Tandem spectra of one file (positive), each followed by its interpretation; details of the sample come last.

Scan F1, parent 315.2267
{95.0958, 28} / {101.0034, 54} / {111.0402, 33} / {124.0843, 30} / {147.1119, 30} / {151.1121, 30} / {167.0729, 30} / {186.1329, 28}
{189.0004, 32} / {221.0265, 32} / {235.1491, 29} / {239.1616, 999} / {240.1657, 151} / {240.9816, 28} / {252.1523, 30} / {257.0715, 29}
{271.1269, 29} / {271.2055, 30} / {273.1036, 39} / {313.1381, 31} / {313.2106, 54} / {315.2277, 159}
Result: [M+Na]+ of C14H32N2O4; best candidate, uncertain: Edetol, CC(O)CN(CCN(CC(C)O)CC(C)O)CC(C)O. This ion alone may not settle the call. Eluted at 220 s.
Assigned peaks: 315.2277 = precursor; 239.1616 = C12H24NaO3+ (loss of C2H8N2O)

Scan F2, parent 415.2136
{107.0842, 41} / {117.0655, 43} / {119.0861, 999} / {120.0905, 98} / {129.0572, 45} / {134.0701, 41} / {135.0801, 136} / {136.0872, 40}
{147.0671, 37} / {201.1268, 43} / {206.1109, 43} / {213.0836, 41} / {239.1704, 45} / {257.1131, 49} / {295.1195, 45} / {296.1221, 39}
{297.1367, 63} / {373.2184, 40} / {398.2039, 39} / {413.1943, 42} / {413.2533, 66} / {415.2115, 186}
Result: Best ion formula, uncertain: C24H31O6+. Eluted at 222 s.
Assigned peaks: 415.2115 = precursor; 295.1195 = C15H19O6+ (loss of C9H12); 201.1268 = C14H17O+; 135.0801 = C9H11O+; 119.0861 = C9H11+; 107.0842 = C8H11+

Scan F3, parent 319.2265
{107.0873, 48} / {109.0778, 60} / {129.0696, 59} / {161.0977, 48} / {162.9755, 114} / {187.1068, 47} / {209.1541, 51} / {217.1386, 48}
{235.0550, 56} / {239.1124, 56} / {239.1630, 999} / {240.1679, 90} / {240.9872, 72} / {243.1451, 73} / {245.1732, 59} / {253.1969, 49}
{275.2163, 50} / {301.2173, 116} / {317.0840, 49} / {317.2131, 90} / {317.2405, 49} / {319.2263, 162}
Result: Best ion formula, uncertain: C20H31O3+. Eluted at 227 s.
Assigned peaks: 319.2263 = precursor; 301.2173 = C20H29O2+ (loss of H2O); 253.1969 = C19H25+ (loss of CH6O3); 239.1630 = C14H23O3+ (loss of C6H8); 209.1541 = C13H21O2+ (loss of C7H10O); 161.0977 = C11H13O+ (loss of C9H18O2); 129.0696 = C10H9+ (loss of C10H22O3); 107.0873 = C8H11+

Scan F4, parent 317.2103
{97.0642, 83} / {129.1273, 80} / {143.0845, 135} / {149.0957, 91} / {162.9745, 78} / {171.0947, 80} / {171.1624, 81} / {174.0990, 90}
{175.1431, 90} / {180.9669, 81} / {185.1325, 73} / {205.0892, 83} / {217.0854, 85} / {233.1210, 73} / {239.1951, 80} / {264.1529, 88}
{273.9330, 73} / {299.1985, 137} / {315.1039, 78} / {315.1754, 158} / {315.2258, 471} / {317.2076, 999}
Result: Best ion formula, uncertain: C20H29O3+. A better scan would help confirm this. Eluted at 269 s.

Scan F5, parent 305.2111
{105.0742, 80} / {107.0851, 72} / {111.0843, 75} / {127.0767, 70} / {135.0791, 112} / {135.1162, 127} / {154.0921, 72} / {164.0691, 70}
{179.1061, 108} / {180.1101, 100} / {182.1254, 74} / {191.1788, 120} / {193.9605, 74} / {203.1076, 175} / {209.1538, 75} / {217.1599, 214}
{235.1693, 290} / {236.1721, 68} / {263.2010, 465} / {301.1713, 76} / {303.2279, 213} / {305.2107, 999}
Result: Best ion formula, uncertain: C19H29O3+. Eluted at 326 s.
Assigned peaks: 305.2107 = precursor; 263.2010 = C17H27O2+ (loss of C2H2O); 235.1693 = C15H23O2+ (loss of C4H6O); 217.1599 = C15H21O+ (loss of C4H8O2); 209.1538 = C13H21O2+ (loss of C6H8O); 203.1076 = C13H15O2+ (loss of C6H14O); 191.1788 = C14H23+ (loss of C5H6O3); 179.1061 = C11H15O2+ (loss of C8H14O); 135.1162 = C10H15+ (loss of C9H14O3); 135.0791 = C9H11O+ (loss of C10H18O2); 127.0767 = C7H11O2+ (loss of C12H18O); 107.0851 = C8H11+ (loss of C11H18O3)

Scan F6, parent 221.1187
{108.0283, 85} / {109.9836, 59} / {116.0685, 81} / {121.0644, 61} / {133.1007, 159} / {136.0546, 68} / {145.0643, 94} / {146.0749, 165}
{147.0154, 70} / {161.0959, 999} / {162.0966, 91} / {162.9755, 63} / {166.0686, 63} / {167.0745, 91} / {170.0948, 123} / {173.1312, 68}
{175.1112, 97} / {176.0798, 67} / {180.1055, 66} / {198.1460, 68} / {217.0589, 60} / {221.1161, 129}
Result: Best ion formula, uncertain: C13H17O3+. Eluted at 343 s.
Assigned peaks: 175.1112 = C12H15O+ (loss of CH2O2); 161.0959 = C11H13O+ (loss of C2H4O2); 145.0643 = C10H9O+ (loss of C3H8O2); 133.1007 = C10H13+ (loss of C3H4O3); 121.0644 = C8H9O+ (loss of C5H8O2)

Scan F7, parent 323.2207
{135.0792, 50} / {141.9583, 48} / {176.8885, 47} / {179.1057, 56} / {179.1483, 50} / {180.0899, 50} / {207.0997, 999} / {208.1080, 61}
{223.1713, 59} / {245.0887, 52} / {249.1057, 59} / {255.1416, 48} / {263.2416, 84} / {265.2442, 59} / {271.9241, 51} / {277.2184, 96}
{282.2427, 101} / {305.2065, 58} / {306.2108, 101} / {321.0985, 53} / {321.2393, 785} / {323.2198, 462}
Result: Best ion formula, uncertain: C19H31O4+. Eluted at 345 s.
Assigned peaks: 323.2198 = precursor; 277.2184 = C18H29O2+ (loss of CH2O2); 223.1713 = C14H23O2+ (loss of C5H8O2); 207.0997 = C12H15O3+ (loss of C7H16O); 179.1057 = C11H15O2+ (loss of C8H16O2); 135.0792 = C9H11O+ (loss of C10H20O3)
Candidates for C19H30O4 [M+H]+, with the chance of each: 3-ethylpentan-3-yl 2,4-dimethoxy-6-propan-2-ylbenzoate, CCC(CC)(CC)OC(=O)c1c(OC)cc(OC)cc1C(C)C 0.13; not listed 0.87

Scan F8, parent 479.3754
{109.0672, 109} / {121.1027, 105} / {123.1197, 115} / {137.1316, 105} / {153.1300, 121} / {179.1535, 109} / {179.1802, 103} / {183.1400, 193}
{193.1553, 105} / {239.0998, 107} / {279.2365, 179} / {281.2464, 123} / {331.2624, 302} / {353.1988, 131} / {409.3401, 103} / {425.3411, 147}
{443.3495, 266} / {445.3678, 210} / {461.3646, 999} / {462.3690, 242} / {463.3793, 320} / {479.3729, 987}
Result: Best ion formula, uncertain: C29H51O5+. Eluted at 372 s.

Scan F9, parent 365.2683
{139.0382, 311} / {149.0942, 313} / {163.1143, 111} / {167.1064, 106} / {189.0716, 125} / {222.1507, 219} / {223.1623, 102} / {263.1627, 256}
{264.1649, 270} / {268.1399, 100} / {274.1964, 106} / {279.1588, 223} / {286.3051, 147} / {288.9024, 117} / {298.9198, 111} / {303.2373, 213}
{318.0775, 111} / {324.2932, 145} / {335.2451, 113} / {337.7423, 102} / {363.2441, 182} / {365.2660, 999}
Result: Best ion formula, uncertain: C22H37O4+. A better scan would help confirm this. Eluted at 433 s.

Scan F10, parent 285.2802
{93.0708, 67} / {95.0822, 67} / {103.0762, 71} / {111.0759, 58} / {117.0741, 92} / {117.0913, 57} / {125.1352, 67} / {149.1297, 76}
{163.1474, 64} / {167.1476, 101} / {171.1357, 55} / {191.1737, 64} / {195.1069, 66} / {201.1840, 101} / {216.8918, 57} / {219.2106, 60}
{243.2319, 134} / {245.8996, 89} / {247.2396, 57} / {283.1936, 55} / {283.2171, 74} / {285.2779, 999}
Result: Best ion formula, uncertain: C18H37O2+. Eluted at 579 s.

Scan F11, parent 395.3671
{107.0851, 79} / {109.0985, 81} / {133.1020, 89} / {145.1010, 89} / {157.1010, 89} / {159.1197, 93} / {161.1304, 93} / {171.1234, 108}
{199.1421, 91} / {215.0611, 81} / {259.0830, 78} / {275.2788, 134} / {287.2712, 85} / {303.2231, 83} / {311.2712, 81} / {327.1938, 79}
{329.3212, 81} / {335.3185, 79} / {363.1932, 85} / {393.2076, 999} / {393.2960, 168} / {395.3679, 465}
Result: Best ion formula, uncertain: C29H47+. A better scan would help confirm this. Some main peaks are unassigned, so the spectrum may be mixed. Eluted at 615 s.

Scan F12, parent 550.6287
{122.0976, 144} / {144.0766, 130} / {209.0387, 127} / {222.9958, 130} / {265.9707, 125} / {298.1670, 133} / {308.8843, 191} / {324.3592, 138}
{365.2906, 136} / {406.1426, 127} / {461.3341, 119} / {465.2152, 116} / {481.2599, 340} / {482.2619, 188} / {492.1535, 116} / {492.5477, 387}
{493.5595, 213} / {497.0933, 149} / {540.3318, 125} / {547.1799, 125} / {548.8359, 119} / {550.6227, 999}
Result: Best ion formula, uncertain: C38H80N+. Some main peaks are unassigned, so the spectrum may be mixed. Eluted at 653 s.

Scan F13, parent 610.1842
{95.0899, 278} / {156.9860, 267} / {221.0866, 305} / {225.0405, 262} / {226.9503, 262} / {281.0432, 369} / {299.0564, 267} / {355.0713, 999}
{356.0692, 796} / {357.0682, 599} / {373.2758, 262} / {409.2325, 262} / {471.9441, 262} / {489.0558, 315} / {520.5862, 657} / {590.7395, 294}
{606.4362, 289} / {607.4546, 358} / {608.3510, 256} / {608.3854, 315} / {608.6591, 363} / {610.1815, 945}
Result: Best ion formula, uncertain: C27H32NO15+. A better scan would help confirm this. Eluted at 663 s.
Assigned peaks: 610.1815 = precursor; 357.0682 = C11H17O13+; 356.0692 = C7H18NO15+; 355.0713 = C8H19O15+; 299.0564 = C16H11O6+; 281.0432 = C16H9O5+; 225.0405 = C10H9O6+

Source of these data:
Organism or sample type: Cyanobacteria
MS platform: maXis
Preparation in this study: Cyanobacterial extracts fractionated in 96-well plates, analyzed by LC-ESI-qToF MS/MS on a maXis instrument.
Method: LC-ESI-qToF MS/MS, maXis
Project: Cyanobacteria
